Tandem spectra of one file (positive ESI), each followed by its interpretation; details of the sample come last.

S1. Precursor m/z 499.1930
126.091	61	C7H12NO+
144.081	46	C10H10N+
152.070	100	C8H10NO2+
166.050	80	C8H8NO3+
182.045	68	C8H8NO4+
201.103	41	C12H13N2O+
271.107	55	C15H15N2O3+
283.108	178
289.119	67	C15H17N2O4+
301.118	330	C16H17N2O4+ (C6H14O7 lost)
319.129	999	C16H19N2O5+ (C6H12O6 lost)
336.726	32
336.762	45
Best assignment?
Likely formula C22H30N2O11 ([M+H]+, ion C22H31N2O11+). Observed at 3.9 min.

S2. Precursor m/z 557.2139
70.066	79	C4H8N+
172.039	26
177.055	172	C10H9O3+
201.102	780	C12H13N2O+
206.118	140	C12H16NO2+
225.102	205	C14H13N2O+
280.095	27
321.097	55	C16H17O7+
336.747	47
339.107	55	C16H19O8+
349.154	698	C21H21N2O3+
377.149	221	C22H21N2O4+ (C6H12O6 lost)
395.161	25
511.209	84	C27H31N2O8+ (CH2O2 lost)
521.191	40	C28H29N2O8+ (2 H2O lost)
529.220	100	C27H33N2O9+ (CO lost)
539.202	160	C28H31N2O9+ (H2O lost)
557.213	999	C28H33N2O10+ (precursor)
What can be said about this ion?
Best ion formula, uncertain: C28H33N2O10+. Observed at 3.9 min.

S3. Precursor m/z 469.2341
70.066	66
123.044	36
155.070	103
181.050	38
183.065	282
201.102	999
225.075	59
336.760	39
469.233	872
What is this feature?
Small ions: 70.066 C4H8N+. Formula candidates: C26H33N2O6+ (score 0.38, explains 85%). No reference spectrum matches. Observed at 4.0 min.

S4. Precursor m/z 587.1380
201.102	113
243.741	54
336.730	108
336.765	121
354.728	48
425.170	74
437.085	93	C21H18NaO9+ (C5H10O5 lost)
449.087	59
467.095	71
479.092	254
497.105	193	C23H22NaO11+ (C3H6O3 lost)
501.730	56
509.102	111
527.111	80
533.107	118
551.117	248
555.340	58
569.048	43
569.127	999	C26H26NaO13+ (H2O lost)
587.137	825	C26H28NaO14+ (precursor)
What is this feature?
Likely formula C26H28O14 ([M+Na]+, ion C26H28NaO14+). A better scan would help confirm this. Observed at 4.1 min.
Chance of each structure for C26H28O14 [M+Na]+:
O=c1cc(-c2ccc(O)cc2)oc2c(C3OC(CO)C(O)C(O)C3OC3OC(CO)C(O)C3O)c(O)cc(O)c12, p=0.30
O=c1cc(-c2ccc(O)cc2)oc2c(C3OC(CO)C(OC4OCC(O)C(O)C4O)C(O)C3O)c(O)cc(O)c12, p=0.06
O=c1cc(-c2ccc(O)cc2)oc2c(C3OC(CO)C(O)C(O)C3OC3OCC(O)C(O)C3O)c(O)cc(O)c12, p=0.06
none of these, p=0.58

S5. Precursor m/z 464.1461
70.066	32
132.044	61	C8H6NO+
172.075	187	C11H10NO+
199.087	111	C12H11N2O+
200.095	30
201.102	36
225.102	37
231.076	47	C12H11N2O3+
243.076	999	C13H11N2O3+
336.744	31
400.130	73	C23H18N3O4+ (CH2O2 + H2O lost)
402.145	410	C23H20N3O4+ (CH2O3 lost)
464.140	120
What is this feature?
Likely formula C24H21N3O7 ([M+H]+, ion C24H22N3O7+). Observed at 4.2 min.

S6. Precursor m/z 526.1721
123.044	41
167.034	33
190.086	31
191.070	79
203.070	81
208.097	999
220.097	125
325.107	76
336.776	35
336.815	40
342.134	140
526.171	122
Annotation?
Formula candidates: C27H28NO10+ (score 0.49, explains 77%). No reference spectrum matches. Observed at 4.3 min.

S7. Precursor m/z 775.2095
71.050	79	C4H7O+
85.029	122	C4H5O2+
115.135	30
165.055	36
266.971	31
300.305	33
303.050	385	C15H11O7+
303.082	48
467.097	999	C24H19O10+
680.508	35
Best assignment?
Likely formula C36H38O19 ([M+H]+, ion C36H39O19+). Observed at 4.3 min.

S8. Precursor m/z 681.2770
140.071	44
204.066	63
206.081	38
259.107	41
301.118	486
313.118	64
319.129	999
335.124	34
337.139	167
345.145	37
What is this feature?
Best ion formula, uncertain: C33H45O15+. Another ion of the same compound would help confirm this. Some main peaks are unassigned, so the spectrum may be mixed. Observed at 4.3 min.

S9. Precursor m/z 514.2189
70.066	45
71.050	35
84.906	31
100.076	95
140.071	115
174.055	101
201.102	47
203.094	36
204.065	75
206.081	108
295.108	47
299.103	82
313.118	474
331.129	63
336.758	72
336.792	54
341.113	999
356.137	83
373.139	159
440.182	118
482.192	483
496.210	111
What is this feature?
Mass differences fit H2O to 496.210, CH4O to 482.192. Small ions: 140.071 C7H10NO2+, 100.076 C5H10NO+. Formula candidates: C26H32N3O8+ (score 0.31, explains 93%). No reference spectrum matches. Observed at 4.4 min.

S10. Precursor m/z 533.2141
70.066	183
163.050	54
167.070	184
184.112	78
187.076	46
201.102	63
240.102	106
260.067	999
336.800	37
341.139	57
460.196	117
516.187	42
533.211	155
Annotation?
Small ions: 70.066 C4H8N+. Formula candidates: C27H37N2O5S2+ (score 0.22, explains 88%). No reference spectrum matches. Observed at 4.4 min.

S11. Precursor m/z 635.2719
259.109	37
299.139	218	C17H19N2O3+
301.118	372	C16H17N2O4+
319.129	999	C16H19N2O5+
337.139	252	C16H21N2O6+
Which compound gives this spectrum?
Best ion formula, uncertain: C33H39N4O9+. A better scan would help confirm this. Observed at 4.5 min.

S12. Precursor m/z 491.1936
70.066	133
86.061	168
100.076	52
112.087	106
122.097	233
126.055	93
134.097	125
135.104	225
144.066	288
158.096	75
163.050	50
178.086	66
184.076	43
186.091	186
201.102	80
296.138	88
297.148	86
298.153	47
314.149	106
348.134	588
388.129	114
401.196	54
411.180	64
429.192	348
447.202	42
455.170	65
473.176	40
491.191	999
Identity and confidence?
Small ions: 158.096 C11H12N+, 144.066 C6H10NO3+, 134.097 C9H12N+, 126.055 C6H8NO2+, 122.097 C8H12N+, 100.076 C5H10NO+, 86.061 C4H8NO+, 70.066 C4H8N+. Formula: undetermined. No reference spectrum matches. Observed at 4.5 min.

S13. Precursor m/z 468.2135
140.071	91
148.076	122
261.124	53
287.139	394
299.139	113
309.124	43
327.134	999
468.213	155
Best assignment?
Formula candidates: C25H30N3O6+ (score 0.76, explains 91%). Top candidate: [M+H]+ of C25H29N3O6. Under C25H30N3O6+: main product ions: 327.134 C18H19N2O4+, 309.124 C18H17N2O3+, 299.139 C17H19N2O3+, 287.139 C16H19N2O3+, 261.124 C14H17N2O3+, 148.076 C9H10NO+, 140.071 C7H10NO2+. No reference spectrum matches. Observed at 4.6 min.

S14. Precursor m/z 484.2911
67.909	17
69.034	18	C4H5O+
70.066	193	C4H8N+
85.029	75	C4H5O2+
86.097	15	C5H12N+
97.028	25	C5H5O2+
127.039	38	C6H7O3+
130.086	59	C6H12NO2+
135.117	23	C10H15+
193.159	50	C13H21O+
201.102	54
211.169	48	C13H23O2+
256.117	28	C12H18NO5+
274.129	148	C12H20NO6+
303.050	70
336.789	30
377.018	63
403.051	27
420.716	20
452.512	20
484.291	999	C25H42NO8+ (precursor)
What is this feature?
Best ion formula, uncertain: C25H42NO8+. Observed at 4.6 min.

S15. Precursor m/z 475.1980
70.064	103
198.091	31
201.102	124	C12H13N2O+
360.134	38
388.129	70	C22H18N3O4+ (C4H9NO lost)
413.197	61	C25H25N4O2+ (CH2O3 lost)
447.202	999	C25H27N4O4+ (CO lost)
457.187	333	C26H25N4O4+ (H2O lost)
475.198	572	C26H27N4O5+ (precursor)
Which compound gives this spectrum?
Likely formula C26H26N4O5 ([M+H]+, ion C26H27N4O5+). Observed at 4.6 min.

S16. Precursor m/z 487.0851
58.940	21
64.955	20
87.044	31	C4H7O2+
93.911	19
144.951	27
158.017	22
163.050	74
185.042	154	C6H10NaO5+
201.102	56
222.091	104
241.096	32
324.023	72	C15H9NaO7+•
325.032	253	C15H10NaO7+ (C6H10O5 lost)
384.135	29
393.257	27
423.244	25
426.181	57
470.167	92
487.087	999	C21H20NaO12+ (precursor)
What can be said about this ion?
[M+Na]+ of C21H20O12; a weak lead is Hyperoside, O=c1c(OC2OC(CO)C(O)C(O)C2O)c(-c2ccc(O)c(O)c2)oc2cc(O)cc(O)c12 or something close to it. Class: Flavonoids. Observed at 4.6 min.
Chance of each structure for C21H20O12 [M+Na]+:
Hyperoside, O=c1c(OC2OC(CO)C(O)C(O)C2O)c(-c2ccc(O)c(O)c2)oc2cc(O)cc(O)c12, p=0.13
O=c1c(OC2OC(CO)C(O)C(O)C2O)c(-c2cc(O)cc(O)c2)oc2cc(O)cc(O)c12, p=0.05
Isoquercitroside, O=c1c(OC2OC(C(O)CO)C(O)C2O)c(-c2ccc(O)c(O)c2)oc2cc(O)cc(O)c12, p=0.05
Spiraeoside, O=c1c(O)c(-c2ccc(OC3OC(CO)C(O)C(O)C3O)c(O)c2)oc2cc(O)cc(O)c12, p=0.04
O=c1cc2oc(-c3ccc(O)c(O)c3)c(OC3OC(CO)C(O)C(O)C3O)c(O)c-2c(O)c1, p=0.04
none of these, p=0.69

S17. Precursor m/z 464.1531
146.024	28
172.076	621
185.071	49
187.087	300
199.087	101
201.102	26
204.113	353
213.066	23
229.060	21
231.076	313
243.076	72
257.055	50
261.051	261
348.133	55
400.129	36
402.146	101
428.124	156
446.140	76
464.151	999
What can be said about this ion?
Formula: undetermined. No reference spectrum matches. Observed at 4.6 min.

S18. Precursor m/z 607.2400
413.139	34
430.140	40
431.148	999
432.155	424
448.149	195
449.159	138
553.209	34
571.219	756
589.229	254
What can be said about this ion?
Best ion formula, uncertain: C30H39O13+. A better scan would help confirm this. Some main peaks are unassigned, so the spectrum may be mixed. Observed at 4.6 min.

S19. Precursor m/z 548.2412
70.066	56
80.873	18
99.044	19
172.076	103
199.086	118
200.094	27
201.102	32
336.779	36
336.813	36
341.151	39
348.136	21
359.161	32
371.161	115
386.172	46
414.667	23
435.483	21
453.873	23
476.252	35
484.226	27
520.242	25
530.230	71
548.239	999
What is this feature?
Mass differences fit H2O to 530.230, CH2O2 + H2O to 484.226. Small ions: 70.066 C4H8N+. Formula candidates: C27H38N3O7S+ (score 0.09, explains 76%). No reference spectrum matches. Observed at 4.7 min.

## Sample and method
Sample origin: Indigofera tinctoria
Instrument: Orbitrap Fusion
Sample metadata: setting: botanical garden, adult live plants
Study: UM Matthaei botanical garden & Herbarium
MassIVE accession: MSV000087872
